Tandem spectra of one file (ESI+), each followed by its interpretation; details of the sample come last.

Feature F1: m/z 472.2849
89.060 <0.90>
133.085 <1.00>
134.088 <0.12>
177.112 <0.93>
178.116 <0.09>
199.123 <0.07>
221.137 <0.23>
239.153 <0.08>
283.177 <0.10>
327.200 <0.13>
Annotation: Low-mass fragments fit 89.060 C4H9O2+. Commonly read as 89.060 (polyethylene glycol unit), though other structures fit. Retention 3.4 min.

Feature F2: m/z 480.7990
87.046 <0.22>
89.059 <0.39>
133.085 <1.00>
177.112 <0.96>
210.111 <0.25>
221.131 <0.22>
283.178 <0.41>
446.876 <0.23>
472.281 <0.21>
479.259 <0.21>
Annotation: Low-mass fragments fit 89.059 C4H9O2+, 87.046 C4H7O2+. Commonly read as 89.059 (polyethylene glycol unit), though other structures fit. Retention 3.4 min.

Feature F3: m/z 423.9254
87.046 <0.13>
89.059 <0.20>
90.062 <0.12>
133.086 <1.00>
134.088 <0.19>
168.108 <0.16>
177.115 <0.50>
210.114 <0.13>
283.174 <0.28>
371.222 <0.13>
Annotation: Low-mass fragments fit 89.059 C4H9O2+, 87.046 C4H7O2+. Commonly read as 89.059 (polyethylene glycol unit), though other structures fit. Retention 3.6 min.

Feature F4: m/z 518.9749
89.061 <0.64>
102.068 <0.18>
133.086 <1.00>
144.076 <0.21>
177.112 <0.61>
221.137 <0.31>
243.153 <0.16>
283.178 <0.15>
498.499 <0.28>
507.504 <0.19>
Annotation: Low-mass fragments fit 89.061 C4H9O2+. Commonly read as 89.061 (polyethylene glycol unit), though other structures fit. Retention 3.8 min.

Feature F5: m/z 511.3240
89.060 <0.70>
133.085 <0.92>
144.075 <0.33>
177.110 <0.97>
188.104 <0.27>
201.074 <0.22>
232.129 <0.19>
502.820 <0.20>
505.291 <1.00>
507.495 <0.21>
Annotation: Low-mass fragments fit 144.075 C5H10N3O2+, 89.060 C4H9O2+. Commonly read as 89.060 (polyethylene glycol unit), though other structures fit. Retention 3.4 min.

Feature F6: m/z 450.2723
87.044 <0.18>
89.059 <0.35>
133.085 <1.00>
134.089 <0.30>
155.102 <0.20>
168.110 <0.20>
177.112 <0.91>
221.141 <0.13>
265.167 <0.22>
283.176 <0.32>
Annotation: Low-mass fragments fit 89.059 C4H9O2+, 87.044 C4H7O2+. Commonly read as 89.059 (polyethylene glycol unit), though other structures fit. Retention 3.4 min.

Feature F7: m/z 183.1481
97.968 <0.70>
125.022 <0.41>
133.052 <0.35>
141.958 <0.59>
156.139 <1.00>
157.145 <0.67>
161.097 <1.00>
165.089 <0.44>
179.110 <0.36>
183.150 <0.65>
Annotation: The ion is C10H19N2O+. This scan alone may not settle the call. Some main peaks are unassigned, so the spectrum may be mixed. Retention 3.3 min.

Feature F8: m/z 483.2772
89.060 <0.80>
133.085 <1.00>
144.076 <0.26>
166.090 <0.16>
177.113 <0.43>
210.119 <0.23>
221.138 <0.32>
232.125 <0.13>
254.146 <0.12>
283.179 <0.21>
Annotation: Low-mass fragments fit 89.060 C4H9O2+. Commonly read as 89.060 (polyethylene glycol unit), though other structures fit. Retention 3.4 min.

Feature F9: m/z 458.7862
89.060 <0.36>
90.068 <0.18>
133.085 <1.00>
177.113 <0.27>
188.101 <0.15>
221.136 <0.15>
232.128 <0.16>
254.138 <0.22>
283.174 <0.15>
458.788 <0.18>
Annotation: Low-mass fragments fit 89.060 C4H9O2+. Commonly read as 89.060 (polyethylene glycol unit), though other structures fit. Retention 3.4 min.

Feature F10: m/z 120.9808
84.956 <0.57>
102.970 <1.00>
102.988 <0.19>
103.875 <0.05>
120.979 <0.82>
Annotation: Reads as inorganic or metal-containing ion. This scan alone may not settle the call. Retention 3.6 min.

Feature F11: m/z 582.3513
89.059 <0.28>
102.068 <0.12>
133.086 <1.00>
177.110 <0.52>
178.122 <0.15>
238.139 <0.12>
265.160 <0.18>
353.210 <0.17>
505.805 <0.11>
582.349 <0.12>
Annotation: Low-mass fragments fit 89.059 C4H9O2+. Commonly read as 89.059 (polyethylene glycol unit), though other structures fit. Retention 3.6 min.

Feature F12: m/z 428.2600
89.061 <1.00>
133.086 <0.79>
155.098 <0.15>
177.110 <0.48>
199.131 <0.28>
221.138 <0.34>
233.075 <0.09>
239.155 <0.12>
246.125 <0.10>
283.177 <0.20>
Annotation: Low-mass fragments fit 89.061 C4H9O2+. Commonly read as 89.061 (polyethylene glycol unit), though other structures fit. Retention 3.3 min.

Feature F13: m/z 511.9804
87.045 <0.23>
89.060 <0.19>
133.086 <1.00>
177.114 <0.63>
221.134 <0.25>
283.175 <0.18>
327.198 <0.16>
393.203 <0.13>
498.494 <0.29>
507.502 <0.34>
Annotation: Low-mass fragments fit 89.060 C4H9O2+, 87.045 C4H7O2+. Commonly read as 89.060 (polyethylene glycol unit), though other structures fit. Retention 3.8 min.

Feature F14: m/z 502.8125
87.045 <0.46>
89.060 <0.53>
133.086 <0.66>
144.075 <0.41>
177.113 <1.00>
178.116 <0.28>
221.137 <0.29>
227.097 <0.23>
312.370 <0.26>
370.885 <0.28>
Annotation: Low-mass fragments fit 89.060 C4H9O2+, 87.045 C4H7O2+. Commonly read as 89.060 (polyethylene glycol unit), though other structures fit. Retention 3.5 min.

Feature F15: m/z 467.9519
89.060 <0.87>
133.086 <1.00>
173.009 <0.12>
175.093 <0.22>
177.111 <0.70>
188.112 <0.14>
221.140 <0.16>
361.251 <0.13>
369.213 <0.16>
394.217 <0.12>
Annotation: Low-mass fragments fit 89.060 C4H9O2+. Commonly read as 89.060 (polyethylene glycol unit), though other structures fit. Retention 3.7 min.

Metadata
Source: Homo sapiens
MS platform: maXis
Study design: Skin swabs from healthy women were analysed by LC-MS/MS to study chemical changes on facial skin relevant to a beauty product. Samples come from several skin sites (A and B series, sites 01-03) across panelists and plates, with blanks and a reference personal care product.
Run details: clinical group: healthy; method: C18 reverse phase, ESI positive, maXis; extract: ethanol-water 1:1; material: facial skin swab
Title: Shiseido skin samples
Repository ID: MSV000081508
